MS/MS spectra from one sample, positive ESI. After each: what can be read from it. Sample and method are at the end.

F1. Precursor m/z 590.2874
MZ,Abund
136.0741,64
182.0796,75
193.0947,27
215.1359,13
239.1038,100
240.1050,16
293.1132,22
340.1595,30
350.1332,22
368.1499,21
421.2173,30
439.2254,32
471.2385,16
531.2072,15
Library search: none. No confident formula. Small ions: 136.0741 C8H10NO+. Often a marker: 136.0741 (tyrosine immonium); isomers are possible. Eluted at 3.5 min.

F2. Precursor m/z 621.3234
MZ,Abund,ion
120.0786,34,
215.1368,21,C10H19N2O3+
226.0819,19,C11H14O5+•
232.1274,45,C9H18N3O4+
233.1644,100,
243.1343,23,C14H17N3O+•
244.0943,17,C14H14NO3+
261.1593,80,
280.1252,17,C11H16N6O3+•
343.1599,18,
358.1681,21,C14H24N5O6+
390.1967,22,
505.2332,18,
621.3226,18,C29H45N6O9+ (precursor)
Likely formula C29H44N6O9 ([M+H]+, ion C29H45N6O9+). Eluted at 3.5 min.
Structure candidates for C29H44N6O9 [M+H]+, most likely first: 0.06 CCC(C)C(NC(=O)C(N)Cc1ccccc1)C(=O)NC(CCC(=O)O)C(=O)NC(CC(N)=O)C(=O)NC(C(=O)O)C(C)C (in silico) | 0.05 CC(C)CC(NC(=O)C(N)Cc1ccccc1)C(=O)NC(CCC(=O)O)C(=O)NC(CC(N)=O)C(=O)NC(C(=O)O)C(C)C (in silico) | 0.89 none of these

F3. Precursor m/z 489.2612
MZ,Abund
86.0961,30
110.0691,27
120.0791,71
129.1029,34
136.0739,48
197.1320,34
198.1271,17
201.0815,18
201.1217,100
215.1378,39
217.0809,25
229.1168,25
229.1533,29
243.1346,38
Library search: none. No confident formula. Small ions: 86.0961 C5H12N+. Often a marker: 86.0961 (leucine or isoleucine immonium); isomers are possible. Eluted at 3.6 min.

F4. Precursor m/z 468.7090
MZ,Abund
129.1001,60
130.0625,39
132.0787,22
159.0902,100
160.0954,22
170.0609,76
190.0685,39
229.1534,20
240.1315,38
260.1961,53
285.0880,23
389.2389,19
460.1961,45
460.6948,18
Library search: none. No confident formula. Small ions: 159.0902 C10H11N2+. Often a marker: 159.0902 (tryptophan immonium); isomers are possible. Eluted at 3.5 min.

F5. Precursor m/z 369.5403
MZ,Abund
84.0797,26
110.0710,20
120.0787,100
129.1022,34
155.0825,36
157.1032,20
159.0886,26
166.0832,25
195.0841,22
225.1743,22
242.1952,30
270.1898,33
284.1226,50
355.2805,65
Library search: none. No confident formula. Small ions: 84.0797 C5H10N+. Often a marker: 84.0797 (lysine or pipecolate immonium); isomers are possible. Eluted at 3.6 min.

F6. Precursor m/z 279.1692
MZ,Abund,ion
91.0533,7,C7H7+ (C8H16N2O3 lost)
103.0511,21,
104.0570,7,
110.0675,10,
115.0546,9,
120.0792,100,C8H10N+ (C7H13NO3 lost)
121.0849,7,
130.0626,11,
153.0723,5,
155.1210,8,
158.0837,7,
165.0831,6,
173.1282,9,
233.0723,9,
Likely formula C15H22N2O3 ([M+H]+, ion C15H23N2O3+). This scan alone may not settle the call. Eluted at 3.4 min.

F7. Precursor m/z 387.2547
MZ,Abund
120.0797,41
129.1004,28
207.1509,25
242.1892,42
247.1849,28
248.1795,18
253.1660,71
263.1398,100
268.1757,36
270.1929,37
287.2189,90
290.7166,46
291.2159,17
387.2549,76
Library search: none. No confident formula. Small ions: 120.0797 C8H10N+. Often a marker: 120.0797 (phenylalanine immonium); isomers are possible. Eluted at 3.4 min.

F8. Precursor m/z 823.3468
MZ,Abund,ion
187.0696,29,C7H11N2O4+
229.1200,30,C15H17O2+
280.1292,44,C16H16N4O+•
286.1392,30,C13H16N7O+
316.1140,39,C15H16N4O4+•
409.1711,42,
415.1836,43,
431.1454,34,
526.2108,29,C22H32N5O10+
544.2258,58,
578.2064,25,C27H34N2O12+•
658.2688,44,
806.3184,46,
823.3444,100,C35H51N8O15+ (precursor)
Likely formula C35H50N8O15 ([M+H]+, ion C35H51N8O15+). Eluted at 3.5 min.
Structure candidates for C35H50N8O15 [M+H]+, most likely first: 0.19 CC(C)CC(NC(=O)C(N)CC(=O)O)C(=O)NCC(=O)NC(CCC(=O)O)C(=O)NC(CCC(=O)O)C(=O)NC(CC(N)=O)C(=O)NC(Cc1ccccc1)C(=O)O | 0.03 CC(C)CC(N)C(=O)NC(CC(=O)O)C(=O)NCC(=O)NC(CCC(=O)O)C(=O)NC(CCC(=O)O)C(=O)NC(CC(N)=O)C(=O)NC(Cc1ccccc1)C(=O)O (in silico) | 0.78 none of these

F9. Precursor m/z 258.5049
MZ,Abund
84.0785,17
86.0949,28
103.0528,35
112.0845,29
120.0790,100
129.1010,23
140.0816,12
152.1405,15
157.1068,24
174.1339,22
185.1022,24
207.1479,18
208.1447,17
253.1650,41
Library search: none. No confident formula. Eluted at 3.4 min.

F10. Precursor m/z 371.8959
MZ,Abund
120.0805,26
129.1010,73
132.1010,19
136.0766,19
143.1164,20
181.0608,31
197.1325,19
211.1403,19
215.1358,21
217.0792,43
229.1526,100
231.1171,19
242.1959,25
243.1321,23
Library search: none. No confident formula. Small ions: 143.1164 C7H15N2O+, 132.1010 C6H14NO2+, 129.1010 C6H13N2O+. Eluted at 3.5 min.

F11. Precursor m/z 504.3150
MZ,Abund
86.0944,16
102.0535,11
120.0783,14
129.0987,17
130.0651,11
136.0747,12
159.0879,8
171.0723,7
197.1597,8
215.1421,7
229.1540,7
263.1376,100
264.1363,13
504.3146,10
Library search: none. No confident formula. Small ions: 136.0747 C8H10NO+, 102.0535 C4H8NO2+. Eluted at 3.5 min.

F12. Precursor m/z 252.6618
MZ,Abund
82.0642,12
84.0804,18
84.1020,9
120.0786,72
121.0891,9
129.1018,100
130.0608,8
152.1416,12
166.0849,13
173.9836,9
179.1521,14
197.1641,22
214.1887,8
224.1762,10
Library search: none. No confident formula. Eluted at 3.5 min.

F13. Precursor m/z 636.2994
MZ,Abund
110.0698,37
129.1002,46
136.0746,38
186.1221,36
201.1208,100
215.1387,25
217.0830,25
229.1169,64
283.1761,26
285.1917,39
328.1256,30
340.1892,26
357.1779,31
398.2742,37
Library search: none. No confident formula. Small ions: 136.0746 C8H10NO+, 110.0698 C5H8N3+. Often a marker: 136.0746 (tyrosine immonium), 110.0698 (histidine immonium); isomers are possible. Eluted at 3.4 min.

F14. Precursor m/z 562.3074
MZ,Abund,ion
102.0550,16,C4H8NO2+
161.0915,18,C6H13N2O3+
167.0811,21,
171.0754,63,C7H11N2O3+
189.0864,17,
197.1264,15,C10H17N2O2+
201.1232,19,
215.1376,39,C10H19N2O3+
229.1158,13,C10H17N2O4+
231.1018,14,C17H13N+•
243.1347,21,C14H17N3O+•
300.1175,100,C14H20O7+•
318.1309,40,
380.1992,13,C15H30N3O8+ (C9H14N2O2 lost)
Best ion formula, uncertain: C24H44N5O10+. Eluted at 3.5 min.

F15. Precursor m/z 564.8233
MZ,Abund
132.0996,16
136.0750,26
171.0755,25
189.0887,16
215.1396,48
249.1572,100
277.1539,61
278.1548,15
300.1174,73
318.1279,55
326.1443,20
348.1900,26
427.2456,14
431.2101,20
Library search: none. No confident formula. Small ions: 171.0755 C7H11N2O3+, 136.0750 C8H10NO+. Often a marker: 136.0750 (tyrosine immonium); isomers are possible. Eluted at 3.5 min.

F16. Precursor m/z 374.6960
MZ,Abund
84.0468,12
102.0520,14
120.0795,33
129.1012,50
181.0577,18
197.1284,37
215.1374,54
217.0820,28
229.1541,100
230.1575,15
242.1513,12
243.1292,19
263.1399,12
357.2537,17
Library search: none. No confident formula. Small ions: 129.1012 C6H13N2O+, 120.0795 C8H10N+. Often a marker: 120.0795 (phenylalanine immonium); isomers are possible. Eluted at 3.4 min.

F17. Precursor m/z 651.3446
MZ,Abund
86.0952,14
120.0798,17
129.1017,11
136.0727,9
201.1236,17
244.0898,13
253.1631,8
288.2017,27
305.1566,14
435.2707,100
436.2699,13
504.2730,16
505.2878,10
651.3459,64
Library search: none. No confident formula. Small ions: 120.0798 C8H10N+, 86.0952 C5H12N+. Often a marker: 120.0798 (phenylalanine immonium); isomers are possible. Eluted at 3.4 min.

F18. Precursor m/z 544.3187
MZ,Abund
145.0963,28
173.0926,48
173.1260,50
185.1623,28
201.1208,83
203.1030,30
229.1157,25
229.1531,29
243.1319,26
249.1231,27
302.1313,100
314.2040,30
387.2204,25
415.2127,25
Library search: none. No confident formula. Small ions: 145.0963 C6H13N2O2+. Eluted at 3.4 min.

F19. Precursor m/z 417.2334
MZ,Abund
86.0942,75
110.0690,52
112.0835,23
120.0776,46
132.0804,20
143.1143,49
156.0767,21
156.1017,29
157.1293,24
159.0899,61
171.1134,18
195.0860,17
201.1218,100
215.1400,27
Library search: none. No confident formula. Small ions: 159.0899 C10H11N2+. Often a marker: 159.0899 (tryptophan immonium); isomers are possible. Eluted at 3.5 min.

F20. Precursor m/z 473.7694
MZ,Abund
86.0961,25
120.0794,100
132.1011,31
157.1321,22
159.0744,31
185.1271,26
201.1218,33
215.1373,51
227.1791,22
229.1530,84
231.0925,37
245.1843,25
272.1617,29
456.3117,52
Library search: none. No confident formula. Small ions: 157.1321 C8H17N2O+, 132.1011 C6H14NO2+, 120.0794 C8H10N+, 86.0961 C5H12N+. Often a marker: 120.0794 (phenylalanine immonium), 86.0961 (leucine or isoleucine immonium); isomers are possible. Eluted at 3.4 min.

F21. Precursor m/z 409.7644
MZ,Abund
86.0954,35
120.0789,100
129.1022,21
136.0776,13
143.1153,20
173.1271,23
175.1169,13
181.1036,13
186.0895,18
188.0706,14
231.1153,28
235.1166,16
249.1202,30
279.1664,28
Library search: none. No confident formula. Small ions: 173.1271 C8H17N2O2+, 86.0954 C5H12N+. Often a marker: 86.0954 (leucine or isoleucine immonium); isomers are possible. Eluted at 3.5 min.

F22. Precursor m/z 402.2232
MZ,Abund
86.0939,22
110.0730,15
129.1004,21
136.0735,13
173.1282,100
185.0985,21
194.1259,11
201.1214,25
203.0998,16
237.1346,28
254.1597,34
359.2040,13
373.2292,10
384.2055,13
Best ion formula, uncertain: C18H32N3O7+. This scan alone may not settle the call. Eluted at 3.5 min.

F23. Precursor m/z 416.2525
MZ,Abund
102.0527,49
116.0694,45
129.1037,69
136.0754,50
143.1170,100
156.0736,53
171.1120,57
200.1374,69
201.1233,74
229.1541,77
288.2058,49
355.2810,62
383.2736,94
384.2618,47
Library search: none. No confident formula. Small ions: 143.1170 C7H15N2O+, 116.0694 C5H10NO2+. Eluted at 3.4 min.

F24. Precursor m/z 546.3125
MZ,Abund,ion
120.0811,14,
136.0700,16,C3H10N3O3+
145.0961,58,C6H13N2O2+
173.0909,100,C7H13N2O3+
173.1256,14,
174.0927,20,
197.1311,28,C15H17+
201.0870,11,C11H11N3O+•
201.1189,17,
215.1375,39,C10H19N2O3+
229.1174,17,
245.1854,16,
302.1336,90,C14H22O7+•
303.1372,10,
Best ion formula, uncertain: C24H44N5O9+. Eluted at 3.5 min.

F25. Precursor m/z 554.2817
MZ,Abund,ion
116.0691,9,C5H10NO2+
120.0783,19,
129.1012,10,C6H13N2O+
155.0789,10,C5H9N5O+•
161.0897,19,C6H13N2O3+
166.0842,14,C9H12NO2+
171.0759,11,C7H11N2O3+
173.1269,100,C8H17N2O2+
189.0860,35,C7H13N2O4+
201.1227,42,
267.1332,26,
270.1446,27,
288.1551,11,
318.1443,28,C18H22O5+•
Likely formula C25H39N5O9 ([M+H]+, ion C25H40N5O9+). Eluted at 3.4 min.
Structure candidates for C25H39N5O9 [M+H]+, most likely first: 0.07 CC(C)CC(NC(=O)C(N)CO)C(=O)NC(CO)C(=O)NC(C(=O)NC(Cc1ccccc1)C(=O)O)C(C)O (in silico) | 0.04 CCC(C)C(NC(=O)C(N)CO)C(=O)NC(CO)C(=O)NC(C(=O)NC(Cc1ccccc1)C(=O)O)C(C)O (in silico) | 0.89 none of these

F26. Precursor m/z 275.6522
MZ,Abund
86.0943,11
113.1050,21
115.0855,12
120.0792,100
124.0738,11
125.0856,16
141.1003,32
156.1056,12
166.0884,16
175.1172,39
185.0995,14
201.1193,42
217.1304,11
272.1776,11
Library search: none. No confident formula. Eluted at 3.5 min.

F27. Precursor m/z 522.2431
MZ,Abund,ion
86.0934,23,
120.0792,63,C8H10N+
127.0859,58,C6H11N2O+
143.1156,100,
150.0567,30,C5H12NO2S+
159.0891,27,
175.0873,87,
189.0712,29,C12H13S+
203.0844,87,C16H11+
215.1398,23,C13H17N3+•
217.0796,21,C8H13N2O5+
229.1530,20,C11H21N2O3+
244.0919,27,C10H18N3S2+
260.1062,59,
Best ion formula, uncertain: C21H40N5O6S2+. Eluted at 3.6 min.

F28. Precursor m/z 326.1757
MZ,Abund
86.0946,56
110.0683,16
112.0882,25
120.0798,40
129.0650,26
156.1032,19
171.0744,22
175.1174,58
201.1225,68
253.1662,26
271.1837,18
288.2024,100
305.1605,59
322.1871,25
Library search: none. No confident formula. Small ions: 120.0798 C8H10N+. Often a marker: 120.0798 (phenylalanine immonium); isomers are possible. Eluted at 3.4 min.

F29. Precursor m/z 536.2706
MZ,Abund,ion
86.0937,18,
104.0521,22,
120.0779,100,
136.0731,73,C6H8N4+•
173.0923,20,C10H11N3+•
186.0874,23,
187.1406,38,
201.1207,35,
212.0996,18,
213.0859,29,C9H13N2O4+
231.0959,53,C9H15N2O5+
241.0892,19,C8H17O8+
249.1226,33,
263.1371,25,C14H19N2O3+
Best ion formula, uncertain: C25H38N5O8+. This scan alone may not settle the call. Eluted at 3.6 min.

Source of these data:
Organism: Homo sapiens
Acquired on: maXis
Study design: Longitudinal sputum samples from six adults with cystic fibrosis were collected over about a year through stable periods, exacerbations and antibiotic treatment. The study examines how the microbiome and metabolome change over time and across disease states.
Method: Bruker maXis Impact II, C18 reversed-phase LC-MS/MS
Clinical group: cystic fibrosis
Material: sputum
Extract: ethyl acetate and methanol
Data set: Longitudinal CF Sputum Samples
Keywords: Cystic Fibrosis
Accession: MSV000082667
